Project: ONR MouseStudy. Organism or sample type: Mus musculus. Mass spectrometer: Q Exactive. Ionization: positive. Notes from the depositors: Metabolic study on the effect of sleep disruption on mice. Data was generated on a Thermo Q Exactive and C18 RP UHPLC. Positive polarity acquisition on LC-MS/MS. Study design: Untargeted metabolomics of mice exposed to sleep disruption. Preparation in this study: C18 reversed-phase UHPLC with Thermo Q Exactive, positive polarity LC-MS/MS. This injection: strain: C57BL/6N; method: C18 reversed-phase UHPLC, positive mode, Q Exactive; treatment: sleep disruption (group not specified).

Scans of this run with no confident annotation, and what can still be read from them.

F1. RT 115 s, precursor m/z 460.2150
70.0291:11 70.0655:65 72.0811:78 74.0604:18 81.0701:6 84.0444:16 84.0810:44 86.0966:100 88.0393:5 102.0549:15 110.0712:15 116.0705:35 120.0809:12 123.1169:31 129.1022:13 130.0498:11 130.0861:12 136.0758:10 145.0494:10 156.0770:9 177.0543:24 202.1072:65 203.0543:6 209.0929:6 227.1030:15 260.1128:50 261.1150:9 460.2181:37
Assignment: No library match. Formula: undetermined. Small ions: 130.0498 C5H8NO3+, 123.1169 C9H15+, 120.0809 C8H10N+, 116.0705 C5H10NO2+, 110.0712 C5H8N3+, 102.0549 C4H8NO2+, 88.0393 C3H6NO2+, 86.0966 C5H12N+, 84.0810 C5H10N+, 84.0444 C4H6NO+, 81.0701 C6H9+, 74.0604 C3H8NO+, 72.0811 C4H10N+, 70.0655 C4H8N+, 70.0291 C3H4NO+. Possible markers: 86.0966 (leucine or isoleucine immonium), 84.0810 (lysine or pipecolate immonium), 84.0444 (glutamate or glutamine fragment).

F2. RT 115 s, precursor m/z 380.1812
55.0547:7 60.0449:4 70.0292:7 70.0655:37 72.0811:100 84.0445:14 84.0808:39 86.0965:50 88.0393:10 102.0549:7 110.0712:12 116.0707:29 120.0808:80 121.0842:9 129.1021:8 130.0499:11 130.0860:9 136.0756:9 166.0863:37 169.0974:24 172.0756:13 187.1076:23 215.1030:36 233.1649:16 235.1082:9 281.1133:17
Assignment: Tentatively Val-Asp-Phe, CC(C)C(N)C(=O)NC(CC(=O)O)C(=O)NC(Cc1ccccc1)C(=O)O or a related isomer (C18H25N3O6, [M+H]+). Likely class: Polypeptides.
Structure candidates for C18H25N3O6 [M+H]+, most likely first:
Val-Asp-Phe, CC(C)C(N)C(=O)NC(CC(=O)O)C(=O)NC(Cc1ccccc1)C(=O)O 56%
other 44%
Peaks:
281.1133: C13H17N2O5+ loss of C5H9NO
235.1082: C12H15N2O3+ loss of C6H11NO3
233.1649: C14H21N2O+ loss of C4H5NO5
215.1030: C9H15N2O4+ loss of C9H11NO2
187.1076: C8H15N2O3+ loss of C10H11NO3
172.0756: C11H10NO+
169.0974: C8H13N2O2+
166.0863: C9H12NO2+
136.0756: C8H10NO+
130.0860: C6H12NO2+
130.0499: C5H8NO3+
129.1021: C6H13N2O+
120.0808: C8H10N+
116.0707: C5H10NO2+
110.0712: C5H8N3+
102.0549: C4H8NO2+
88.0393: C3H6NO2+
86.0965: C5H12N+
84.0808: C5H10N+
84.0445: C4H6NO+
72.0811: C4H10N+
70.0655: C4H8N+
70.0292: C3H4NO+
60.0449: C2H6NO+
55.0547: C4H7+

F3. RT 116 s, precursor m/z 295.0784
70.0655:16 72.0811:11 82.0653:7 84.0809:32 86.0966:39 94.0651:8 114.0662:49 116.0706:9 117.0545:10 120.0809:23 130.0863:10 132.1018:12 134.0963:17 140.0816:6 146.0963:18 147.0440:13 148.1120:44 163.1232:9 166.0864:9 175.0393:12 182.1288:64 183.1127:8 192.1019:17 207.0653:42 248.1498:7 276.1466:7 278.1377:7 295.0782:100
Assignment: Likely formula C10H18N2O4S2 ([M+H]+, ion C10H19N2O4S2+). A better scan would help confirm this.
Structure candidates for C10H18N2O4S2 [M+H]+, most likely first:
CCC(C)C1=NC(C(=O)NCCS(=O)(=O)O)CS1 30%
other 70%
Peaks:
295.0782: C10H19N2O4S2+ (precursor)
183.1127: C9H15N2O2+ loss of CH4O2S2
166.0864: C9H12NO2+ loss of CH7NO2S2
148.1120: C10H14N+ loss of H5NO4S2
147.0440: C9H7O2+ loss of CH12N2O2S2
146.0963: C10H12N+ loss of H7NO4S2
134.0963: C9H12N+ loss of CH7NO4S2
132.1018: C6H14NO2+ loss of C4H5NO2S2
130.0863: C6H12NO2+ loss of C4H7NO2S2
120.0809: C8H10N+ loss of C2H9NO4S2
117.0545: C5H9O3+ loss of C5H10N2OS2
94.0651: C6H8N+
86.0966: C5H12N+
84.0809: C5H10N+
82.0653: C5H8N+
72.0811: C4H10N+
70.0655: C4H8N+
